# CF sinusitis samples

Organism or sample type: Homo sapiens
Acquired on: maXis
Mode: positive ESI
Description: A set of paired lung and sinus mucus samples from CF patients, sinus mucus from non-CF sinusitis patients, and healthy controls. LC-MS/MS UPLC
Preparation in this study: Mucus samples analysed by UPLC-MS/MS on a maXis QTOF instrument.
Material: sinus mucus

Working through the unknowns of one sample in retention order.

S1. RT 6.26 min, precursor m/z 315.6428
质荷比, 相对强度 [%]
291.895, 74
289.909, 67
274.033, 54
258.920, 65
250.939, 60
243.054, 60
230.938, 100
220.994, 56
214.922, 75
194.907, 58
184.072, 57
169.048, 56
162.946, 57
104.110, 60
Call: Reads as inorganic or metal-containing ion.

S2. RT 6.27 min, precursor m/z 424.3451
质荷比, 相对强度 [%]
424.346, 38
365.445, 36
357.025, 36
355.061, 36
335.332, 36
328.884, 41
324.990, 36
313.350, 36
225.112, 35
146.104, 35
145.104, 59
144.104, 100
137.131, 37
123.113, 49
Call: Ion formula probably C25H46NO4+. Much of the strong signal is not assigned to this ion.

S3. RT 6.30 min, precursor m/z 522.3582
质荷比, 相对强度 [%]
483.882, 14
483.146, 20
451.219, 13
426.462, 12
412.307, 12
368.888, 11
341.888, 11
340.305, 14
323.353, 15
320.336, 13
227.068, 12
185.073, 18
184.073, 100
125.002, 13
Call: Ion formula probably C26H53NO7P+.

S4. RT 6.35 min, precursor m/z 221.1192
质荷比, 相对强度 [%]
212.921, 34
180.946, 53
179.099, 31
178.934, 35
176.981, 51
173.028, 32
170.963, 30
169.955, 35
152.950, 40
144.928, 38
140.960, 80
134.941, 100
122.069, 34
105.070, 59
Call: No confident match or formula.

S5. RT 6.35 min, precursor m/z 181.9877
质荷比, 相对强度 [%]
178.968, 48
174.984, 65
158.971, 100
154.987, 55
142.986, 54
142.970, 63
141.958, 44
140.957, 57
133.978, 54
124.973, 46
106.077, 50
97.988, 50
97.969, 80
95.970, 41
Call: Reads as inorganic or metal-containing ion.

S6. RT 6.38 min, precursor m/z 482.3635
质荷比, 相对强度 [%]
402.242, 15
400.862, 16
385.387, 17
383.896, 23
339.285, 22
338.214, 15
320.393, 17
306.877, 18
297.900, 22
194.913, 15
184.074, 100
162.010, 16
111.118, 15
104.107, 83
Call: Ion formula probably C24H53NO6P+. This ion alone may not settle the call.

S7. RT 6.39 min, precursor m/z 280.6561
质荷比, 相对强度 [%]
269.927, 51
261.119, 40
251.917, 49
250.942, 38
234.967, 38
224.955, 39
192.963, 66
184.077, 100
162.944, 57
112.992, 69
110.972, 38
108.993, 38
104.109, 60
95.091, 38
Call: Reads as inorganic or metal-containing ion. This scan alone may not settle the call.

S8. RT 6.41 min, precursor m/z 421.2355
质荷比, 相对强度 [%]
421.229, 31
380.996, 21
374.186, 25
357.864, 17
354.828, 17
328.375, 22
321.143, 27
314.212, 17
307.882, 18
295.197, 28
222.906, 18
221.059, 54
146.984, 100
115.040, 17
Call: Ion formula probably C18H39NaO7P+. Much of the strong signal is not assigned to this ion.

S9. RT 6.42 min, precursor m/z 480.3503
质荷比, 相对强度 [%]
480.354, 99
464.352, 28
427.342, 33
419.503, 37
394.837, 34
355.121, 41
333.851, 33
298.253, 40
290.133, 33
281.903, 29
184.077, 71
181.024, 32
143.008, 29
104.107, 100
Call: No confident match or formula.

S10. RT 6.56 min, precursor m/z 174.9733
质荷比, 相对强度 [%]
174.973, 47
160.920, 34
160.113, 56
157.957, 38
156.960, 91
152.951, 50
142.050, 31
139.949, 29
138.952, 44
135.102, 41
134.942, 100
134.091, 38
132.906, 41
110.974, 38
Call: Reads as inorganic or metal-containing ion.

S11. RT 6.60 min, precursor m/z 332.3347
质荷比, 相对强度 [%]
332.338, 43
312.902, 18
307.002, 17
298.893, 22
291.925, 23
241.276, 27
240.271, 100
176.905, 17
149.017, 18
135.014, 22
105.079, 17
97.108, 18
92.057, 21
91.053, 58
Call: Ion formula probably C23H42N+. Much of the strong signal is not assigned to this ion.

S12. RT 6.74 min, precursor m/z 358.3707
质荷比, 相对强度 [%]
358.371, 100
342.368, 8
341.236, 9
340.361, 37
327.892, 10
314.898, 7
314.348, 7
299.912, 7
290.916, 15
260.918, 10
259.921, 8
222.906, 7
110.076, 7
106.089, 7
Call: The ion is C22H48NO2+.

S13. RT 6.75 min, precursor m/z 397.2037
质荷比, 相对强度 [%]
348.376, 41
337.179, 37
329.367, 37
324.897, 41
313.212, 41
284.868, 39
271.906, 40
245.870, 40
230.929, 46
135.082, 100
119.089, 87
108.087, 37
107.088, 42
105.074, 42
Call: Ion formula probably C24H29O5+. Much of the strong signal is not assigned to this ion.

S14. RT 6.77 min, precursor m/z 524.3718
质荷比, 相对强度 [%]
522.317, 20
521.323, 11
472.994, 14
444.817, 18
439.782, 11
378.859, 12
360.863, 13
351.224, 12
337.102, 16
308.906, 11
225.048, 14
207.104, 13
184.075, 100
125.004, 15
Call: Ion formula probably C26H55NO7P+. This scan alone may not settle the call. Much of the strong signal is not assigned to this ion.

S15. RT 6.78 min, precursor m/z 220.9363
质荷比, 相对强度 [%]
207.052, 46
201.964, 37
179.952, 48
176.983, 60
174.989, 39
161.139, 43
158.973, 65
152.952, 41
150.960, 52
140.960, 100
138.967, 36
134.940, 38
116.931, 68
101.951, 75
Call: Reads as inorganic or metal-containing ion.

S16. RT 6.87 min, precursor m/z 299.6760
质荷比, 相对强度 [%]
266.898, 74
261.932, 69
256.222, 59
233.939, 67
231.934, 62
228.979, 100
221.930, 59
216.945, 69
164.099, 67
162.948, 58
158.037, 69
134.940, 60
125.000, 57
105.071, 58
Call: Reads as inorganic or metal-containing ion.

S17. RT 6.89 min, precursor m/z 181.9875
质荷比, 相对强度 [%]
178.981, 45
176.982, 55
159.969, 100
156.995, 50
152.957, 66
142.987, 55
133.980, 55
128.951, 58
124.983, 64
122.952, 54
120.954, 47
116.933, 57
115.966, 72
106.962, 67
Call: Reads as inorganic or metal-containing ion.

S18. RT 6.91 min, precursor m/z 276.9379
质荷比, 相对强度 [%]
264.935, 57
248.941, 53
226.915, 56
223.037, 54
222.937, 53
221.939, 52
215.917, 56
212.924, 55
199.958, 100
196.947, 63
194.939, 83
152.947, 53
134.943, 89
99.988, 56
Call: Reads as inorganic or metal-containing ion.

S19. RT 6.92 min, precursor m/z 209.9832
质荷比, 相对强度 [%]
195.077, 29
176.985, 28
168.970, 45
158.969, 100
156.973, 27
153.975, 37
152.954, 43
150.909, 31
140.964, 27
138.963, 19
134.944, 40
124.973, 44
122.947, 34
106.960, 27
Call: Reads as inorganic or metal-containing ion.

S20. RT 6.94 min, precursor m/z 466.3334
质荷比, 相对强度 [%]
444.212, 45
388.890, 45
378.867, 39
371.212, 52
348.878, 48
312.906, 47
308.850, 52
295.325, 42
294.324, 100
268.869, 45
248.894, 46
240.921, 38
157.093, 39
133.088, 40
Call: Ion formula probably C23H49NO6P+. This scan alone may not settle the call. Much of the strong signal is not assigned to this ion.

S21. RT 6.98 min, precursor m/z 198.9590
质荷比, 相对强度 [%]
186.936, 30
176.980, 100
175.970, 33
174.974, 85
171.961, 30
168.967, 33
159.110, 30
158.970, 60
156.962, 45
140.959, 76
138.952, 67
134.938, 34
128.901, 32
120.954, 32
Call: Reads as inorganic or metal-containing ion.

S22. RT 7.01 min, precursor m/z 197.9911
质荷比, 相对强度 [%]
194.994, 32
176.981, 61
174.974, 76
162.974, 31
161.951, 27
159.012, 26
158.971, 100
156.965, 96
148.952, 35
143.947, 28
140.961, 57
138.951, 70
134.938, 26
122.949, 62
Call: Reads as inorganic or metal-containing ion.

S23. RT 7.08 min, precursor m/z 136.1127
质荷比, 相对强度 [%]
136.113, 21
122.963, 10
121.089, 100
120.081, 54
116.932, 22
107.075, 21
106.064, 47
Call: The ion is C9H14N+. This scan alone may not settle the call.
Peak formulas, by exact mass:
- m/z 120.081 C8H10N+
- m/z 121.089 C8H11N+•
- m/z 136.113 C9H14N+ (precursor)

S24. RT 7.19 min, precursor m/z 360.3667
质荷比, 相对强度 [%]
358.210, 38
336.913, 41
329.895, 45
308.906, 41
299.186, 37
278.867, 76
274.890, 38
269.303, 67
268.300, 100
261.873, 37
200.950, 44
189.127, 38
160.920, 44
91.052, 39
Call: The ion is C25H46N+. This scan alone may not settle the call. Much of the strong signal is not assigned to this ion.

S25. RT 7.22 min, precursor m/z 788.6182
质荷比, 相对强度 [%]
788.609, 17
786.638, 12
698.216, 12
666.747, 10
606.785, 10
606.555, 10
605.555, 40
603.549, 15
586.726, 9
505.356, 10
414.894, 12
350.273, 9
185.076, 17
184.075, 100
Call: A weak lead: PC 36:1, C44H86NO8P, [M+H]+. This scan alone may not settle the call.
Peak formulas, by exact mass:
- m/z 184.075 C5H15NO4P+
- m/z 603.549 C36H76O4P+
- m/z 605.555 C39H73O4+

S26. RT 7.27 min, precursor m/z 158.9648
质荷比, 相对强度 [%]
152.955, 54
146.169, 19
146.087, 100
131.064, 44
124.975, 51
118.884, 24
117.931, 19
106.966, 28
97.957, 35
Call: Reads as inorganic or metal-containing ion.

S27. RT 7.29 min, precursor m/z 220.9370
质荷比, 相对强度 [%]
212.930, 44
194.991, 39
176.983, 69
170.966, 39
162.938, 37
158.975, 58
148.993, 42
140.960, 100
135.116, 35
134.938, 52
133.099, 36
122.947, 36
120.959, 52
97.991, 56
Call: Reads as inorganic or metal-containing ion.

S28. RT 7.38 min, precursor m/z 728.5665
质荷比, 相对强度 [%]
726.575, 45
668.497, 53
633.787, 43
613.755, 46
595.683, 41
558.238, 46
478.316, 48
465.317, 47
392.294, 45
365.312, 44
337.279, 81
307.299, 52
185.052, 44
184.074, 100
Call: Ion formula probably C41H79NO7P+. Much of the strong signal is not assigned to this ion.

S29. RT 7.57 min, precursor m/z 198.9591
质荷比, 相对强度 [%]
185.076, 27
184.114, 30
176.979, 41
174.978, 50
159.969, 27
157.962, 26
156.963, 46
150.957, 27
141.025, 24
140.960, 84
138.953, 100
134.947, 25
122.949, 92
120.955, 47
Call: Reads as inorganic or metal-containing ion.
